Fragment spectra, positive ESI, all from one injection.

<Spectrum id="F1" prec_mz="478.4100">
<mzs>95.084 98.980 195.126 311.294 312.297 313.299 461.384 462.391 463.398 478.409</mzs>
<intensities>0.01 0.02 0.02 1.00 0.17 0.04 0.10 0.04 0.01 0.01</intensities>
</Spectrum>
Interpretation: Composition C26H56NO6+; not identified further. Much of the strong signal is not assigned to this ion. It comes off at 8.1 min.

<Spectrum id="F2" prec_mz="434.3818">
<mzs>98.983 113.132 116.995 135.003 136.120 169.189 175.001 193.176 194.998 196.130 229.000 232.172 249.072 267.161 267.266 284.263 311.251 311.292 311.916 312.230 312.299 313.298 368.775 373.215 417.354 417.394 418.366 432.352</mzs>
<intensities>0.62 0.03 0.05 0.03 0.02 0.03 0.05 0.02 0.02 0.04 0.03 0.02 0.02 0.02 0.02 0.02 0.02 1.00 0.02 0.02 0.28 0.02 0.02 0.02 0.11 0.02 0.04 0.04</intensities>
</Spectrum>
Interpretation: Composition C24H52NO5+; not identified further. Much of the strong signal is not assigned to this ion. It comes off at 8.2 min.

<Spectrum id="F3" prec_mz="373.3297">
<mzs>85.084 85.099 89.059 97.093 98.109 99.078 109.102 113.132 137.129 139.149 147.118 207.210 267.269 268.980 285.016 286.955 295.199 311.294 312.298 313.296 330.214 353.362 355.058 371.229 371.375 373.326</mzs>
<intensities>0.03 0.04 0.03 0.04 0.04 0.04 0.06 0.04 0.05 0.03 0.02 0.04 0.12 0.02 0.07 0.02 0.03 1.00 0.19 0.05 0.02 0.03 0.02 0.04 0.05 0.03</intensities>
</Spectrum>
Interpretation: Likely formula C22H44O4 ([M+H]+, ion C22H45O4+). A better scan would help confirm this. Confidence 0.82. It comes off at 8.2 min.
Assigned peaks: 267.269: C18H35O+; 311.294: C20H39O2+ loss of C2H6O2; 373.326: C22H45O4+ precursor
Candidates for C22H44O4 [M+H]+, with the chance of each: 2-(2-hydroxyethoxy)ethyl octadecanoate, CCCCCCCCCCCCCCCCCC(=O)OCCOCCO, p=0.31; 2-(2-hydroxyethoxy)ethyl 16-methylheptadecanoate, CC(C)CCCCCCCCCCCCCCC(=O)OCCOCCO, p=0.05; 2-(2-hydroxyethoxy)ethyl 2-octyldecanoate, CCCCCCCCC(CCCCCCCC)C(=O)OCCOCCO, p=0.03; not listed, p=0.61

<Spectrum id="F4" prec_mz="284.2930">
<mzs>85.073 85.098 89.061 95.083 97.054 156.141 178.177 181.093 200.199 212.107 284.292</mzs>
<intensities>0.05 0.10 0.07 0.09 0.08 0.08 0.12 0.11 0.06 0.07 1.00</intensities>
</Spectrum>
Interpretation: Ion formula probably C18H38NO+. A better scan would help confirm this. It comes off at 8.3 min.

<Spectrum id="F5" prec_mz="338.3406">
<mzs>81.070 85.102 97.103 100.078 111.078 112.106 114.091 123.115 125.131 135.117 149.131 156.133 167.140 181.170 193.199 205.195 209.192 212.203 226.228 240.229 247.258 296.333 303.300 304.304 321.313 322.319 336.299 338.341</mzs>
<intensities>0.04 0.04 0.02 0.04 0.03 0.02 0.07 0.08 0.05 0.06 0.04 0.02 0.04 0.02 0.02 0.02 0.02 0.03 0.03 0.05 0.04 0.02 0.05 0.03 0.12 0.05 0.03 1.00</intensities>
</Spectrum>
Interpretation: Likely the lipid FA 22:1 amide (C22H43NO, [M+H]+). It comes off at 8.3 min.

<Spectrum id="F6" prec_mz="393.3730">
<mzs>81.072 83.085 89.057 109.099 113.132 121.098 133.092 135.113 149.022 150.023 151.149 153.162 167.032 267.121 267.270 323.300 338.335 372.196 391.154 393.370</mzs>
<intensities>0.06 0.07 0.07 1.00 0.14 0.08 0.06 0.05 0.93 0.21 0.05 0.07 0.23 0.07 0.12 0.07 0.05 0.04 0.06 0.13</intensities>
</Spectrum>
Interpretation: Ion formula probably C26H49O2+. A better scan would help confirm this. Much of the strong signal is not assigned to this ion. It comes off at 8.3 min.

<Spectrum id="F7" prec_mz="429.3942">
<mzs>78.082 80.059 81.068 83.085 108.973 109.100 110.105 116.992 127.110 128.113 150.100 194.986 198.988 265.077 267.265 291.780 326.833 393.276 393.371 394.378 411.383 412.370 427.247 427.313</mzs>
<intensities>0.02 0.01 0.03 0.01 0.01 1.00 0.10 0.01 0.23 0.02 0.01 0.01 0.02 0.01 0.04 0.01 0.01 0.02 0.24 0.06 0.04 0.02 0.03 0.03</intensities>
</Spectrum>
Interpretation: Composition C26H53O4+; not identified further. A better scan would help confirm this. Confidence 0.91. It comes off at 8.3 min.
Assigned peaks: 109.100: C8H13+; 393.371: C26H49O2+ loss of 2 H2O; 411.383: C26H51O3+ loss of H2O

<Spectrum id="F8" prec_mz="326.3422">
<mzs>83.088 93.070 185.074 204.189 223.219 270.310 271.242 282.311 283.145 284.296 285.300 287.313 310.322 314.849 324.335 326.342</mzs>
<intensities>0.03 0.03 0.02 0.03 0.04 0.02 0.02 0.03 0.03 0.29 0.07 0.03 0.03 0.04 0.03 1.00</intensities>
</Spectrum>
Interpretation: Composition C21H44NO+; not identified further. A better scan would help confirm this. It comes off at 8.4 min.

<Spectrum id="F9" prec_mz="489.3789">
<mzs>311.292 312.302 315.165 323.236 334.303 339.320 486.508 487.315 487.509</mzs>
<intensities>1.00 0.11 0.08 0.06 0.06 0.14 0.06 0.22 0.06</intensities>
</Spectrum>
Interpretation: Likely formula C27H52O7 ([M+H]+, ion C27H53O7+). Confidence 0.79. It comes off at 8.4 min.
Assigned peaks: 311.292: C20H39O2+
Candidates for C27H52O7 [M+H]+, with the chance of each: CCCCCCCCCCCCCCCCCC(=O)OCCOCCOCCOCCC(=O)O, p=0.38; CCCCCCCCCCCCCCCCCC(=O)OCCOCCOCCOCC(=O)OC, p=0.10; not listed, p=0.52

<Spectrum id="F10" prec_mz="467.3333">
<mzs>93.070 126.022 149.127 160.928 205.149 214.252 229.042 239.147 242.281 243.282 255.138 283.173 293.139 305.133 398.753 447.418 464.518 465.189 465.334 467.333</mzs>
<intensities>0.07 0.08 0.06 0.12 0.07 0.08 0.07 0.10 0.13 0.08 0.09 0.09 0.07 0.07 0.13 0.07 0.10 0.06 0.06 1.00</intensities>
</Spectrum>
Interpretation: Ion formula probably C25H48NaO6+. Another ion of the same compound would help confirm this. It comes off at 8.5 min.

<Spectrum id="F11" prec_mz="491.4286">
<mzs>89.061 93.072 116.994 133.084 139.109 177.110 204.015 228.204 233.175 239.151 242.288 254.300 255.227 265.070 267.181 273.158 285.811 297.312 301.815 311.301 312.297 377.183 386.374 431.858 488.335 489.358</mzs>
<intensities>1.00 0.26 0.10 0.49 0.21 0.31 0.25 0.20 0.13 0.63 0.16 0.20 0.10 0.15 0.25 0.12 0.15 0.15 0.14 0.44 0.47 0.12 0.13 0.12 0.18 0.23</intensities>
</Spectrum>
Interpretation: Composition C28H59O6+; not identified further. A better scan would help confirm this. Much of the strong signal is not assigned to this ion. It comes off at 8.5 min.

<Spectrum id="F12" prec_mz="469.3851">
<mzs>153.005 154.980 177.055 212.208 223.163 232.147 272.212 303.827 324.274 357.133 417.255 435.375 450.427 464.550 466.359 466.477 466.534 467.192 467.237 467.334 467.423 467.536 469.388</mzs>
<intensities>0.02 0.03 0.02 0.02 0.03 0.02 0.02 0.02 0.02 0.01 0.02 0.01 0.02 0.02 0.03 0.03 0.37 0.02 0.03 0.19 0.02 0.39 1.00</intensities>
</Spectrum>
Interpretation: Ion formula probably C26H54NaO5+. Another ion of the same compound would help confirm this. It comes off at 8.5 min.

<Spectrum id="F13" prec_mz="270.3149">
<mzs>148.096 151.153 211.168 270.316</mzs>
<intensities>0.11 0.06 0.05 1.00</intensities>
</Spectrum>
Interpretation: Ion formula probably C18H40N+. It comes off at 8.5 min.

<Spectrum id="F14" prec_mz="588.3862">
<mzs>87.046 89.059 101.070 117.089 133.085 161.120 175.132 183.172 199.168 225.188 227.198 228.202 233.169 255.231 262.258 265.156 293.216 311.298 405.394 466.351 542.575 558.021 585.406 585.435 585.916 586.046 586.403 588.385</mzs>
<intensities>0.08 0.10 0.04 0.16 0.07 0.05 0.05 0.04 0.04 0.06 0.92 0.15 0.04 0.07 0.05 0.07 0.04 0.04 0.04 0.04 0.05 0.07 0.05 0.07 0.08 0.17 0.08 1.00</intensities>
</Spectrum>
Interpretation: Ion formula probably C34H54NO7+. A better scan would help confirm this. Much of the strong signal is not assigned to this ion. It comes off at 8.5 min.

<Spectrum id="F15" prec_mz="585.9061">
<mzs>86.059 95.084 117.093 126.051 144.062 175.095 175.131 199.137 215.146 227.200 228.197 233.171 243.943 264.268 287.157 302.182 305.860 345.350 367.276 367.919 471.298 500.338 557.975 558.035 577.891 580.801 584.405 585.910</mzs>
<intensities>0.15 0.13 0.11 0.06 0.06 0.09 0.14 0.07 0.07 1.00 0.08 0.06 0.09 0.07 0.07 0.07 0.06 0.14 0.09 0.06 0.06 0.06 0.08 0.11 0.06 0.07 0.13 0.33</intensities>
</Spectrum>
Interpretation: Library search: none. No formula scored well. Fragments with one fitting formula: 95.084 C7H11+, 86.059 C4H8NO+. It comes off at 8.6 min.

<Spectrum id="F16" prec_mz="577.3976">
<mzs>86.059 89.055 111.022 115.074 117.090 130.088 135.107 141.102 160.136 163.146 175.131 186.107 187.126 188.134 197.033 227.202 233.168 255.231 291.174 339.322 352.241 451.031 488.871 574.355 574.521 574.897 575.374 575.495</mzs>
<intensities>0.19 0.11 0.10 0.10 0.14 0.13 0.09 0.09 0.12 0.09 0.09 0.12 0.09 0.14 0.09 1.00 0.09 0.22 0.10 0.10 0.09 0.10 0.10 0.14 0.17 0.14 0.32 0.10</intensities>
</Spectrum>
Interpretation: Ion formula probably C30H57O10+. A better scan would help confirm this. It comes off at 8.6 min.

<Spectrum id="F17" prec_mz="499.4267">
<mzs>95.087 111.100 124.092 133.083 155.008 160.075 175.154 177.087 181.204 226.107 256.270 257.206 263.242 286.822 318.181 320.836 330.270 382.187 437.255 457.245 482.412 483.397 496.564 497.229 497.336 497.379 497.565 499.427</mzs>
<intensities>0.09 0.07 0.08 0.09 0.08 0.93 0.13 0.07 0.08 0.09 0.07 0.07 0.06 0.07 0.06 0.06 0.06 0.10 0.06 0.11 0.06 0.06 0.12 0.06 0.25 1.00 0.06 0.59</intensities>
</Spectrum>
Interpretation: Composition C32H55N2O2+; not identified further. A better scan would help confirm this. It comes off at 8.6 min.

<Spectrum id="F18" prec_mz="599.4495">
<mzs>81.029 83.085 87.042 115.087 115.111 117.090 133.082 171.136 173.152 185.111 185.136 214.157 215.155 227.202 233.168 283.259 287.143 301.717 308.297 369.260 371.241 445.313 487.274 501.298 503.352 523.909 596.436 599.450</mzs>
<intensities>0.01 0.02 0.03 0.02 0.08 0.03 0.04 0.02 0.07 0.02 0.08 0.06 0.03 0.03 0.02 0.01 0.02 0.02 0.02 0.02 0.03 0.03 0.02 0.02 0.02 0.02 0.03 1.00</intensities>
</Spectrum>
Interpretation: Ion formula probably C32H64NaO8+. Another ion of the same compound would help confirm this. It comes off at 8.6 min.

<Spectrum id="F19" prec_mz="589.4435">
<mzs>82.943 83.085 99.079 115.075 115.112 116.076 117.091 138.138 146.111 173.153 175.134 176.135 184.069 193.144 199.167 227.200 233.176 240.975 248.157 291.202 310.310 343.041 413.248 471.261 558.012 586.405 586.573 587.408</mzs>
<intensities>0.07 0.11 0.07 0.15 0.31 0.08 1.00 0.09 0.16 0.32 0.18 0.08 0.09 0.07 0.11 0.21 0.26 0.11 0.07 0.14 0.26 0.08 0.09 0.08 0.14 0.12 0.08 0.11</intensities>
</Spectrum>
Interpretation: Ion formula probably C36H61O6+. A better scan would help confirm this. Confidence 0.85. It comes off at 8.6 min.
Assigned peaks: 83.085: C6H11+; 99.079: C6H11O+; 115.075: C6H11O2+; 115.112: C7H15O+; 117.091: C6H13O2+; 173.153: C10H21O2+; 193.144: C9H21O4+; 227.200: C14H27O2+

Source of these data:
Source: Homo sapiens
MS platform: maXis impact HD
Method: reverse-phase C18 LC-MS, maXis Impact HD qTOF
Material: stool (fecal swab)
Extract: 90% ethanol-water
Title: American Gut Phase 1 - Metabolomics
